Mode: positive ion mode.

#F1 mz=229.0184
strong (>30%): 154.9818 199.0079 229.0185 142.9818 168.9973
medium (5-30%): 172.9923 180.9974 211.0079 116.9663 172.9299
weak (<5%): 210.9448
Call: Neutral losses: H2O to 211.0079, CH2O to 199.0079, C2H4O2 to 168.9973. No formula scored well. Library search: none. Eluted at 20 s.

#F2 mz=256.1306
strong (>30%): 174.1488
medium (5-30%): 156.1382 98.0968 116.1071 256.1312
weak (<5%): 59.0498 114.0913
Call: Low-mass fragments fit 174.1488 C9H20NO2+, 156.1382 C9H18NO+, 116.1071 C6H14NO+, 98.0968 C6H12N+. Ranked ion formulas (unconfirmed): C9H23NO5P+ 0.11. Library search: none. Eluted at 20 s.

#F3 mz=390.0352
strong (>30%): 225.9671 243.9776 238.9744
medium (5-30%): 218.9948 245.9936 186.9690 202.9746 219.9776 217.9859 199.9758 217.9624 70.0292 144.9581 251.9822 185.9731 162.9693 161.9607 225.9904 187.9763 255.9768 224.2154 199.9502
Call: Likely inorganic or metal-containing ion. Estimated probability 0.80. Eluted at 21 s.

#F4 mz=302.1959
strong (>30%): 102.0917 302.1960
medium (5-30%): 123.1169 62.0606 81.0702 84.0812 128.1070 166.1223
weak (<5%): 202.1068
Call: [M+H]+ of C15H27NO5; best candidate, uncertain: CC1(C)CC(OC(=O)CCC(=O)O)CC(C)(C)N1CCO. Estimated probability 0.64. Eluted at 24 s.
Chance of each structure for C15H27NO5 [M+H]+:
CC1(C)CC(OC(=O)CCC(=O)O)CC(C)(C)N1CCO, p=0.64
CC1(C)CC(O)CC(C)(C)N1CCOC(=O)CCC(=O)O, p=0.05
CCON1C(C)(C)CC(OC(=O)CCC(=O)O)CC1(C)C, p=0.04
CC(O)N1C(C)(C)CC(OC(=O)CCC(=O)O)CC1(C)C, p=0.03
other, p=0.24
Annotated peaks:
62.0606 C2H8NO+
81.0702 C6H9+
84.0812 C5H10N+
102.0917 C5H12NO+
123.1169 C9H15+
128.1070 C7H14NO+
166.1223 C10H16NO+
302.1960 C15H28NO5+ (precursor)

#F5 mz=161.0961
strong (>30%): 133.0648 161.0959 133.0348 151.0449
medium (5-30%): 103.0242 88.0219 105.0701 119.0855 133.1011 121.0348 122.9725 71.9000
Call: Ion formula C11H13O+; adduct and structure open. Eluted at 25 s.

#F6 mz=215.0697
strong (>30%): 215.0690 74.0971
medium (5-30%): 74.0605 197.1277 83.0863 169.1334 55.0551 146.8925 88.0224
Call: Low-mass fragments fit 74.0971 C4H12N+, 74.0605 C3H8NO+. Ranked ion formulas (unconfirmed): C5H15N2O5S+ 0.14. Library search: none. Eluted at 26 s.

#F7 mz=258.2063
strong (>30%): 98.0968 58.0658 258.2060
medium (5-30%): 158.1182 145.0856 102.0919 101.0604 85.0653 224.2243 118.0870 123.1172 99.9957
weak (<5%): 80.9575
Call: Tentative composition C14H28NO3+. Estimated probability 0.80. Eluted at 27 s.
Annotated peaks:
58.0658 C3H8N+
85.0653 C5H9O+
98.0968 C6H12N+
101.0604 C5H9O2+
102.0919 C5H12NO+
118.0870 C5H12NO2+
123.1172 C9H15+
145.0856 C7H13O3+
158.1182 C8H16NO2+
258.2060 C14H28NO3+ (precursor)

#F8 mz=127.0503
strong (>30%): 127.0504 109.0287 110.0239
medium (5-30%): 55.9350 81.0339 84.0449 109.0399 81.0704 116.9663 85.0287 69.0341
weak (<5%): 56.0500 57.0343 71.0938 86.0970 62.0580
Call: Likely Thymine, Cc1cnc(O)nc1O (C5H6N2O2, [M+H]+). Eluted at 27 s.

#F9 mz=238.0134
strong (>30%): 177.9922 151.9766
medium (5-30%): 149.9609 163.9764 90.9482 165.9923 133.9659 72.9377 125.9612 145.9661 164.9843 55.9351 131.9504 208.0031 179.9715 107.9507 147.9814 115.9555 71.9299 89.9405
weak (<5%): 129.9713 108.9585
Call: Likely inorganic or metal-containing ion. Estimated probability 0.80. Eluted at 28 s.

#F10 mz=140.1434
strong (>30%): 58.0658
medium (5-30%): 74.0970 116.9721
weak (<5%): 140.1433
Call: Tentative composition C9H18N+. Estimated probability 0.73. Eluted at 31 s.
Annotated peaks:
58.0658 C3H8N+ (C6H10 lost)
74.0970 C4H12N+ (C5H6 lost)
140.1433 C9H18N+ (precursor)

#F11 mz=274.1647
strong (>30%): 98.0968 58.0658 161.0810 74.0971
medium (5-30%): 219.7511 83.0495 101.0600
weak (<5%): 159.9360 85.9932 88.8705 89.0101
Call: Tentative composition C13H24NO5+. Estimated probability 0.84. Eluted at 33 s.
Annotated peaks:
58.0658 C3H8N+
74.0971 C4H12N+
83.0495 C5H7O+
98.0968 C6H12N+
101.0600 C5H9O2+
161.0810 C7H13O4+

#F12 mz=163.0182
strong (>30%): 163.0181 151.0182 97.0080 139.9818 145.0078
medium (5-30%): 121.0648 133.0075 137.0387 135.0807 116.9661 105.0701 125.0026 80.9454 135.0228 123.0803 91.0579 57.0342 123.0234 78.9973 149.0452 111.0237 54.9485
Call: Neutral losses: H2O to 145.0078, CO to 135.0228, CH2O to 133.0075. No formula scored well. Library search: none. Eluted at 35 s.

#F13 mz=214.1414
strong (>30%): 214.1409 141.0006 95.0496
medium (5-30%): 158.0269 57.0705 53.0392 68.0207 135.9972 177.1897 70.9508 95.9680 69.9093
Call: Ion formula C9H21NNaO3+; adduct and structure open. This ion alone may not settle the call. Eluted at 40 s.

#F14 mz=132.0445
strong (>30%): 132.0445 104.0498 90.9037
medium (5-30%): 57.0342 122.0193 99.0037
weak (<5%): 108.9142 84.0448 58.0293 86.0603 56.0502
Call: Neutral losses: CO to 104.0498. Low-mass fragments fit 104.0498 C7H6N+, 58.0293 C2H4NO+. No formula scored well. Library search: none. Eluted at 44 s.

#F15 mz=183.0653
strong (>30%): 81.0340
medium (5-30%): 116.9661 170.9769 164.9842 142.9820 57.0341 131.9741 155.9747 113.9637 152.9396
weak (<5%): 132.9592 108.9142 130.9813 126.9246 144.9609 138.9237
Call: Tentative composition C9H11O4+. Estimated probability 0.53. Eluted at 44 s.
Annotated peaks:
57.0341 C3H5O+
81.0340 C5H5O+

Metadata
Species: Escherichia coli
Instrument: Q Exactive HF
Study design: Pulldown of small molecules binding E. coli CutA from cell extracts of Synechococcus elongatus delta cutA or E. coli wild type. Extracts were incubated with CutA or without protein (control), then extracted with ethyl acetate and analysed by LC-MS.
Sample: extract: ethyl acetate, resuspended in 50% methanol; material: cell extract; strain: BW25113; treatment: incubated with E. coli CutA; genotype: wild type
Data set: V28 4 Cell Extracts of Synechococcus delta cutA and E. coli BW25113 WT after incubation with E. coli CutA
